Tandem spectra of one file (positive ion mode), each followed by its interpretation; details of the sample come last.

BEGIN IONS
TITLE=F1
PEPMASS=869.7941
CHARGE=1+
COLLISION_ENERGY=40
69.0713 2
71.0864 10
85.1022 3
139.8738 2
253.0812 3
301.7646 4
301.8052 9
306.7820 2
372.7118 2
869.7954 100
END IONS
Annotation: Ion formula probably C55H106NaO5+. This ion alone may not settle the call. Retention 11.9 min.

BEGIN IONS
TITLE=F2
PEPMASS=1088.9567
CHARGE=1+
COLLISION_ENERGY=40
79.0551 62 C6H7+
81.0707 100 C6H9+
88.1129 96
91.0550 62 C7H7+
93.0707 55 C7H9+
95.0863 91 C7H11+
105.0705 39 C8H9+
121.1015 42 C9H13+
687.6317 63 C45H83O4+
789.6779 57 C53H89O4+
END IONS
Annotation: Ion formula probably C71H126NO6+. Retention 11.9 min.

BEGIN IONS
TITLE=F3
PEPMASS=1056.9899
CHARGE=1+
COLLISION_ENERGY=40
85.1021 7 C6H13+
88.1129 100
102.1284 58
210.1104 2
END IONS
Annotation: Ion formula probably C68H130NO6+. A better scan would help confirm this. Retention 11.9 min.

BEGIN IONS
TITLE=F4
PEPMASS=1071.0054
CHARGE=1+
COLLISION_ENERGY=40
85.1020 10 C6H13+
88.1129 4
102.1284 100
END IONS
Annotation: Ion formula probably C69H132NO6+. Likely class: Glycerolipids. Retention 11.9 min.

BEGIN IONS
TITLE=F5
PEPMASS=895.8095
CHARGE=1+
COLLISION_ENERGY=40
62.0153 2
71.0865 8 C5H11+
81.0708 3 C6H9+
85.1019 5 C6H13+
88.1129 3
98.9531 2
126.0447 3
301.8020 3
663.0629 3
895.8111 100 C57H108NaO5+ precursor
END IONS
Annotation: Ion formula probably C57H108NaO5+. Retention 11.9 min.

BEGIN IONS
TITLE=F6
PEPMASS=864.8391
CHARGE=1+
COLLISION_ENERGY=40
69.0708 18 C5H9+
71.0864 100 C5H11+
85.1020 57 C6H13+
95.0864 18 C7H11+
537.5257 16
563.5418 16 C37H71O3+
565.5570 51
577.5200 19
591.5727 77
593.5887 40 C39H77O3+
END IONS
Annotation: Ion formula probably C55H110NO5+. Retention 11.9 min.

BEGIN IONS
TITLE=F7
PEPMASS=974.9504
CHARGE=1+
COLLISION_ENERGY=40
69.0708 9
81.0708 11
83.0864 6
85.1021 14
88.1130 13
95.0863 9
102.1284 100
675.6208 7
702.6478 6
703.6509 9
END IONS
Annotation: Fragments with one fitting formula: 102.1284 C6H16N+, 95.0863 C7H11+, 88.1130 C5H14N+, 85.1021 C6H13+, 83.0864 C6H11+, 81.0708 C6H9+, 69.0708 C5H9+. No formula scored well. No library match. Retention 11.9 min.

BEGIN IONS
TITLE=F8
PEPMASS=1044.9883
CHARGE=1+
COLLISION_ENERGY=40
74.0973 5
85.1020 12 C6H13+
88.1129 4
102.1284 100
699.6644 2
END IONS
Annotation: Ion formula probably C67H130NO6+. Retention 11.9 min.

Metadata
Species: Homo sapiens; Rickettsia parkeri
Mass spectrometer: Thermo Q Exactive HF hybrid Orbitrap
Sample metadata: treatment: Rickettsia parkeri infection; time: 4 days; material: A549 cells; strain: A549
Study: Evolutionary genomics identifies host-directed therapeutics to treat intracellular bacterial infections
